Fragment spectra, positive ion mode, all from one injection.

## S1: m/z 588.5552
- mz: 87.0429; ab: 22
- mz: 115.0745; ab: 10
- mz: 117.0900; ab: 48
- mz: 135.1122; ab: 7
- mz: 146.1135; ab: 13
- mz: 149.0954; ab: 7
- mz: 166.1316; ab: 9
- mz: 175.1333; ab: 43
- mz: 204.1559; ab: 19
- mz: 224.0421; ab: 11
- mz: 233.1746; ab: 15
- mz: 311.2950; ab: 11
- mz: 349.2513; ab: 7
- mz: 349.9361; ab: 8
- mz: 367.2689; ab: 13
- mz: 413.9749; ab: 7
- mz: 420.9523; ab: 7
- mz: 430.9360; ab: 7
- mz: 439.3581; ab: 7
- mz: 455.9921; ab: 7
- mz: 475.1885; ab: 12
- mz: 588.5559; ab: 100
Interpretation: Ranked ion formulas (unconfirmed): C35H74NO5+ 0.28. By mass alone: 135.1122 C5H15N2O2+, 87.0429 C4H7O2+. It comes off at 9.1 min.

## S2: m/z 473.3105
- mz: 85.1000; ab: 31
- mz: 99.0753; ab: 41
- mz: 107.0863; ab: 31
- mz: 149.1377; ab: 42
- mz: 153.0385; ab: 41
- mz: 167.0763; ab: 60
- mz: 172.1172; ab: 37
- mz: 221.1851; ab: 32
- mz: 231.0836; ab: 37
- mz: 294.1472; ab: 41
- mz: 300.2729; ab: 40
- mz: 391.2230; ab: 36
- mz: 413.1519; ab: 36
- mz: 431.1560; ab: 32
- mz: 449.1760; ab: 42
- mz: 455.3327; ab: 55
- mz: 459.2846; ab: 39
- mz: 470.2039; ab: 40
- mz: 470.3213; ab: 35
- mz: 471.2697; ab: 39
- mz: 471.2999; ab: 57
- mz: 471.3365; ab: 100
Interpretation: By mass alone: 107.0863 C8H11+, 85.1000 C6H13+. It comes off at 5.9 min.

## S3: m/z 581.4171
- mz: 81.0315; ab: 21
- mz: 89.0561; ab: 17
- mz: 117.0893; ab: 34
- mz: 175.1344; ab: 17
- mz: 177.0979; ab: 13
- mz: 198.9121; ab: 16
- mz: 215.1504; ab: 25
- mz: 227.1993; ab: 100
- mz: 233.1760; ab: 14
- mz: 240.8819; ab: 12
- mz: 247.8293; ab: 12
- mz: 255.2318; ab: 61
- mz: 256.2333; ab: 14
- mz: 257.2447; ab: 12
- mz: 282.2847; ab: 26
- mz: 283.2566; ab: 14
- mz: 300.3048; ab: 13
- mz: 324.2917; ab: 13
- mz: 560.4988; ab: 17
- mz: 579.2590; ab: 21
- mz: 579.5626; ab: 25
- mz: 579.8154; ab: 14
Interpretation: Ion formula probably C35H58NaO5+. Another ion of the same compound would help confirm this. It comes off at 9.0 min.

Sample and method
Sample origin: Homo sapiens
Mass spectrometer: maXis
Study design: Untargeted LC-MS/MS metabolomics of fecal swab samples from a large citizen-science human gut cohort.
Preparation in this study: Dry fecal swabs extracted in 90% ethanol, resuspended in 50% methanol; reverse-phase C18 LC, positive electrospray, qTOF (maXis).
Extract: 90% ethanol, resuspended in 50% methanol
Clinical group: healthy
Material: feces
Dataset: AmericanGut3K dataset
